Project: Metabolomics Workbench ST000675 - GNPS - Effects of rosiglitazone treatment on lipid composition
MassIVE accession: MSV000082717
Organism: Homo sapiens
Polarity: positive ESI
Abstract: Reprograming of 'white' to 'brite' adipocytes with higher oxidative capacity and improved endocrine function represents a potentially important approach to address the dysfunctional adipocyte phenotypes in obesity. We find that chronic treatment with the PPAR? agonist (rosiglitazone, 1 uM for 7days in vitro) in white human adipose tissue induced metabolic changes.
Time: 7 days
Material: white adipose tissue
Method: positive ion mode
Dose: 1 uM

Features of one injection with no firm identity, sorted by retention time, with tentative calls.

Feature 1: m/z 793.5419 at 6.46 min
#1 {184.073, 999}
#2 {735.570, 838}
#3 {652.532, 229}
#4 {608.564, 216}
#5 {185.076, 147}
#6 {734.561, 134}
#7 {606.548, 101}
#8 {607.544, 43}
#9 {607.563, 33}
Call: A weak lead: SM 39:7;O4, C44H77N2O8P, [M+H]+.
Peak assignments: 184.073 C5H15NO4P+ | 606.548 C38H72NO4+ loss of C6H6NO4P | 608.564 C38H74NO4+ loss of C6H4NO4P | 652.532 C42H70NO4+ loss of C2H8NO4P

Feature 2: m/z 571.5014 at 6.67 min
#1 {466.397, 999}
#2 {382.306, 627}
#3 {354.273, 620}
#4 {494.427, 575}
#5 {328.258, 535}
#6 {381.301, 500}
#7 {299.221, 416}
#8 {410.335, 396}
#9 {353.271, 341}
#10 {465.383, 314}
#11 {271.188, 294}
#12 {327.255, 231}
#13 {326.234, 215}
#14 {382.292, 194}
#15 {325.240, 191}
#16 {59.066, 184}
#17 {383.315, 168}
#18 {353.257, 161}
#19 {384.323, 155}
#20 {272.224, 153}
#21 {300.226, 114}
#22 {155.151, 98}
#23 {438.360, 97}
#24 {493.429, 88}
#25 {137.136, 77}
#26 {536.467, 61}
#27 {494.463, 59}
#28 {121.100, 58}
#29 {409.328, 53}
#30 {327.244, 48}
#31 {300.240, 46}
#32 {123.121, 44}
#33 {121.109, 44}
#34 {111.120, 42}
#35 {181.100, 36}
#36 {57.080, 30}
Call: Ion formula C33H67N2O5+; adduct and structure open. This ion alone may not settle the call.

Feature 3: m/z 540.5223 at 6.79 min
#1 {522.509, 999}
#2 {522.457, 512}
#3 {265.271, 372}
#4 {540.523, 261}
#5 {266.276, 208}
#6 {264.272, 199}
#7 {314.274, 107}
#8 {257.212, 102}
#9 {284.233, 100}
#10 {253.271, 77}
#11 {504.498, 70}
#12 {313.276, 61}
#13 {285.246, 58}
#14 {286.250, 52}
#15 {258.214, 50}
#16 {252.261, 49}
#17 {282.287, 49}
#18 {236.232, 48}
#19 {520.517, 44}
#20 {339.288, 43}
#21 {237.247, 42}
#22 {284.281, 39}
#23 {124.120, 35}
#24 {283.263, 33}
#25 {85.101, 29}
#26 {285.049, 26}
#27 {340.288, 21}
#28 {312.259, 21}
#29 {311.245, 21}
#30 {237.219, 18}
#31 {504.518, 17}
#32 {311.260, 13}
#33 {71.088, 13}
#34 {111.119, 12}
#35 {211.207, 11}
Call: Ion formula probably C34H68NO3+. What was isolated is the M+2 isotope of that ion.

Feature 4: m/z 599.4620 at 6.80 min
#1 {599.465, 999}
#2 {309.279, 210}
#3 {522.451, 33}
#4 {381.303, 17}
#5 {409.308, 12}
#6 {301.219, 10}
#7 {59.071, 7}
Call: Ion formula probably C36H64NaO5+.
Peak assignments: 301.219 C20H29O2+ | 381.303 C23H41O4+ | 409.308 C26H42NaO2+ loss of C10H22O3 | 599.465 C36H64NaO5+ (precursor)

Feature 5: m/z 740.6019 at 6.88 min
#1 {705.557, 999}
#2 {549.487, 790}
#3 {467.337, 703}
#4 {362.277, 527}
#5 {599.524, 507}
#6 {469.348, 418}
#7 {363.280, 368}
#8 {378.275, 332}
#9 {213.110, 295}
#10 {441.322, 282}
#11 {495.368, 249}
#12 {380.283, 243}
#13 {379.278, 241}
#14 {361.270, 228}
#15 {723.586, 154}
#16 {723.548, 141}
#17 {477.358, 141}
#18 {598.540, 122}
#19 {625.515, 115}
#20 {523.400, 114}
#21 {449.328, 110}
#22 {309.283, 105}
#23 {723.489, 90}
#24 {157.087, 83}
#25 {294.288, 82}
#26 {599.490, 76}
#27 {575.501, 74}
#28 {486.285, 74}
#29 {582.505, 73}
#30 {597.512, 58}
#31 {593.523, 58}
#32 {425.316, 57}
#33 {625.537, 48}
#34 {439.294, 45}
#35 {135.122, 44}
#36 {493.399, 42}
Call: Ion formula C43H82NO8+; adduct and structure open.
Peak assignments: 157.087 C8H13O3+ | 380.283 C22H38NO4+ | 441.322 C25H45O6+ | 467.337 C27H47O6+ | 495.368 C29H51O6+ | 523.400 C31H55O6+ | 549.487 C35H65O4+ loss of C8H17NO4 | 575.501 C37H67O4+ loss of C6H15NO4 | 597.512 C36H69O6+ loss of C7H13NO2 | 598.540 C36H72NO5+ loss of C7H10O3 | 599.490 C35H67O7+ loss of C8H15NO | 599.524 C36H71O6+ loss of C7H11NO2 | 625.515 C41H69O4+ loss of C2H13NO4 | 625.537 C38H73O6+ loss of C5H9NO2

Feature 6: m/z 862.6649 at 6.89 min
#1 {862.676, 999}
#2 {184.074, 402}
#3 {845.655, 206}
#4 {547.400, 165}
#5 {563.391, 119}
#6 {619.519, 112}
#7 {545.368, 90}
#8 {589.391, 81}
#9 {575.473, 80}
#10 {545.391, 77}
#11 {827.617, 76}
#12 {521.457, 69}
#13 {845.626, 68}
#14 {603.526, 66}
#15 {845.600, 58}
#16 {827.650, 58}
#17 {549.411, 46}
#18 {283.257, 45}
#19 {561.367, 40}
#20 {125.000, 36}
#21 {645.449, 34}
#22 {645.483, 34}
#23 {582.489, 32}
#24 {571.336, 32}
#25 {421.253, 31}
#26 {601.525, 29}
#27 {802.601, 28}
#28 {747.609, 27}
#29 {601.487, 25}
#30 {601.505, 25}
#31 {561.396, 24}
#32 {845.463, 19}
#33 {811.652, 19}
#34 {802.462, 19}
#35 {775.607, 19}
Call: Ion formula probably C51H93NO7P+.

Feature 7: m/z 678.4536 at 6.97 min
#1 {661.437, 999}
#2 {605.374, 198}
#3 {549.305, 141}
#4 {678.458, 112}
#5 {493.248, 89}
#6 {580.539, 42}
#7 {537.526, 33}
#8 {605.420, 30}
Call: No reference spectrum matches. Tentative formulas, best first: C38H64NO9+ 0.31.

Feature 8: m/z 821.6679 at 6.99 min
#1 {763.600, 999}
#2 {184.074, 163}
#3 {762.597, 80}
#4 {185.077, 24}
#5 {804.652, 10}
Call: Ion formula probably C45H94N2O8P+.
Peak assignments: 184.074 C5H15NO4P+ | 762.597 C42H85NO8P+ loss of C3H9N | 763.600 C41H84N2O8P+ loss of C4H10

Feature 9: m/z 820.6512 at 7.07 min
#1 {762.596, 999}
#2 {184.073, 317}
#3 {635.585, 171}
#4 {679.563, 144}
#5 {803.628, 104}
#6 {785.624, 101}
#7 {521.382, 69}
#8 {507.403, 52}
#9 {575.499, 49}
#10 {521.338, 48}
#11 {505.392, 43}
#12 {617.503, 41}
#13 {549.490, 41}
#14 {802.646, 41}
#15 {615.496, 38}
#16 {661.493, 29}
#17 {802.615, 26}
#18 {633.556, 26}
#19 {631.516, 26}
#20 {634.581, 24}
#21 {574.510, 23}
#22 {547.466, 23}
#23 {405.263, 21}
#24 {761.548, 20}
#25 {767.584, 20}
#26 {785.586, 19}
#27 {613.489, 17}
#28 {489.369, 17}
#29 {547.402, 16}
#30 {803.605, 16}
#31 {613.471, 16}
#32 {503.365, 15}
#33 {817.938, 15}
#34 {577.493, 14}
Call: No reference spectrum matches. No formula scored well. Mass differences fit NH3 to 803.628, H2O + NH3 to 785.624.

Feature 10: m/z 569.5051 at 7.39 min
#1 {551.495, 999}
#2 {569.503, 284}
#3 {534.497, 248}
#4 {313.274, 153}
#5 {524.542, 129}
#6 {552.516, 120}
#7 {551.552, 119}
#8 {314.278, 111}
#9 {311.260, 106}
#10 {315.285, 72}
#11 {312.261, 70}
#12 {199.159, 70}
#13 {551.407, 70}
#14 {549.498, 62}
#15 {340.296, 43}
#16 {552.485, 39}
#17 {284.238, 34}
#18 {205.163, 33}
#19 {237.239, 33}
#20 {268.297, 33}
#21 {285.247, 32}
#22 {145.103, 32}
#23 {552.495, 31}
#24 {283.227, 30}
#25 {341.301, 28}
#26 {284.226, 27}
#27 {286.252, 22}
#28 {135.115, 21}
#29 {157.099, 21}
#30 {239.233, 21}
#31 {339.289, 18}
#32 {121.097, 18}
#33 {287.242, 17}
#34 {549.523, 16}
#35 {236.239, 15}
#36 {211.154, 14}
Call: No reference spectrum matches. Tentative formulas, best first: C35H70O3P+ 0.10.

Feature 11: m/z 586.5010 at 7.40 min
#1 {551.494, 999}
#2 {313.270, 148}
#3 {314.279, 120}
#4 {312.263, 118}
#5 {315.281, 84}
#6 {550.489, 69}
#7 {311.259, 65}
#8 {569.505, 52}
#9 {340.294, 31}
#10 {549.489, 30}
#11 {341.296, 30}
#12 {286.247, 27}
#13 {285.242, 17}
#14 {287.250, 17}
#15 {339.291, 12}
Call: Ion formula probably C34H68NO6+.
Peak assignments: 311.259 C19H35O3+

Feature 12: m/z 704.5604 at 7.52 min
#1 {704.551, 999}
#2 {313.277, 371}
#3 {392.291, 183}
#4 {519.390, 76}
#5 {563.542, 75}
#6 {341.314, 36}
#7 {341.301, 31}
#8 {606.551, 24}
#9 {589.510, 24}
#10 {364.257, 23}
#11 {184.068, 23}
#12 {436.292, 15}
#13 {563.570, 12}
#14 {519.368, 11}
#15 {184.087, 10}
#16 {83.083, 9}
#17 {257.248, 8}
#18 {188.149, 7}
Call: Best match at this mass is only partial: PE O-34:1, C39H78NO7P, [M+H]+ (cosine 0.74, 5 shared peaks). No formula scored well. Mass differences fit C2H8NO4P to 563.542.

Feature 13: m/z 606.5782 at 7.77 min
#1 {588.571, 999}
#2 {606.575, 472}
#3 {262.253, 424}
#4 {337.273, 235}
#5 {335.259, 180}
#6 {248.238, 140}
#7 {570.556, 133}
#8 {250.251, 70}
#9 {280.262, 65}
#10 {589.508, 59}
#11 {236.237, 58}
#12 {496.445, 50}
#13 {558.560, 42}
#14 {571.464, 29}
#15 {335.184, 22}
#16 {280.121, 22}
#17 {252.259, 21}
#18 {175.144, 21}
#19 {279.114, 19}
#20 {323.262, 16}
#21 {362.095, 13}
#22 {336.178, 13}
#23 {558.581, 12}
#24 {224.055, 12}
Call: A weak lead: Cer 39:2;O2, C39H75NO3, [M+H]+.
Peak assignments: 236.237 C16H30N+ | 248.238 C17H30N+ | 250.251 C17H32N+ | 262.253 C18H32N+ | 280.262 C18H34NO+ | 337.273 C21H37O3+ | 558.560 C38H72NO+ loss of CH4O2 | 588.571 C39H74NO2+ loss of H2O

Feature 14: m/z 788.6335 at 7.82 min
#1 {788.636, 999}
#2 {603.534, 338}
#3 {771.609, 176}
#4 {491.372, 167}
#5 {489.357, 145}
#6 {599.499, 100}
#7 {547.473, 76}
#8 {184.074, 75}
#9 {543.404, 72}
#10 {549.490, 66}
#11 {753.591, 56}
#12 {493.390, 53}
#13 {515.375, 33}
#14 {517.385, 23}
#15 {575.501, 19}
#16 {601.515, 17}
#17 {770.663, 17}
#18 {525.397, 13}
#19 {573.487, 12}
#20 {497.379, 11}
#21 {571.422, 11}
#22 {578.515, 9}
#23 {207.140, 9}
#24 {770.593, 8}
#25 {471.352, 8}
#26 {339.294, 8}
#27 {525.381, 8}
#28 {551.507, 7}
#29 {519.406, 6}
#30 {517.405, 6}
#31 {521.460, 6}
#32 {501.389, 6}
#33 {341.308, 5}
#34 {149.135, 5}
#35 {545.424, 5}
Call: Ion formula probably C48H86NO7+.
Peak assignments: 489.357 C30H49O5+ | 491.372 C30H51O5+ | 493.390 C30H53O5+ | 515.375 C32H51O5+ | 543.404 C34H55O5+ | 547.473 C35H63O4+ | 549.490 C35H65O4+ | 575.501 C37H67O4+ | 601.515 C39H69O4+ loss of C9H17NO3 | 603.534 C39H71O4+ loss of C9H15NO3 | 771.609 C48H83O7+ loss of NH3 | 788.636 C48H86NO7+ (precursor)

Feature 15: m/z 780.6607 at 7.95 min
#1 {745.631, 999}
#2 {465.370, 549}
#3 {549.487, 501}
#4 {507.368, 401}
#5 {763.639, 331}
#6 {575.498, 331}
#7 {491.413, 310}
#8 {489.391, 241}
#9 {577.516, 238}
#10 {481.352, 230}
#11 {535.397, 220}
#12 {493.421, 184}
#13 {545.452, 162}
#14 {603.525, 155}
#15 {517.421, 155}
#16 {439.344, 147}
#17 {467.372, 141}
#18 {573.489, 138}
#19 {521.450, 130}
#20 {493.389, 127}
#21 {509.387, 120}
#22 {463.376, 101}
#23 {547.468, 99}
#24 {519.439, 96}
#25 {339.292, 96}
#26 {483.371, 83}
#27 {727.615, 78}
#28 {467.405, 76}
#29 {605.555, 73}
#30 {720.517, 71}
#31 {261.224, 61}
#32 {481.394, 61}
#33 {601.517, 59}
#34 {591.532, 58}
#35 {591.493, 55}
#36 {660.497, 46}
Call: Ion formula probably C47H90NO7+. A better scan would help confirm this.
Peak assignments: 261.224 C18H29O+ | 339.292 C21H39O3+ | 439.344 C26H47O5+ | 463.376 C29H51O4+ | 481.352 C28H49O6+ | 483.371 C28H51O6+ | 491.413 C31H55O4+ | 493.389 C30H53O5+ | 509.387 C30H53O6+ | 519.439 C33H59O4+ | 549.487 C35H65O4+ | 577.516 C37H69O4+ | 591.532 C38H71O4+ loss of C9H19NO3 | 605.555 C39H73O4+ loss of C8H17NO3 | 745.631 C47H85O6+ loss of H2O + NH3

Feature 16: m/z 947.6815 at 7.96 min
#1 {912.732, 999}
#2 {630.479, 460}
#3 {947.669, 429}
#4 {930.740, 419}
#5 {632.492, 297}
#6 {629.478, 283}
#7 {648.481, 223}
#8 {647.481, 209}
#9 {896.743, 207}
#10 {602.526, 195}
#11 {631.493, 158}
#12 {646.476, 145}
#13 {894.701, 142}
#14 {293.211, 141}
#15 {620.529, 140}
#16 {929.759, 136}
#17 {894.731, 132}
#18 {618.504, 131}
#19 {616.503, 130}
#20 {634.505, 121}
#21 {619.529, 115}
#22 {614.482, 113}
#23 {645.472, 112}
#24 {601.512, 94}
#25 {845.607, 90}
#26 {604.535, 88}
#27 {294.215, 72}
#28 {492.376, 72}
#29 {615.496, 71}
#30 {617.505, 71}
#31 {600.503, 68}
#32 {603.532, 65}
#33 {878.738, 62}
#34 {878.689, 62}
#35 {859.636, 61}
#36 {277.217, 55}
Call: Ion formula probably C57H96NaO9+. This ion alone may not settle the call.
Peak assignments: 277.217 C18H29O2+ | 647.481 C37H68NaO7+
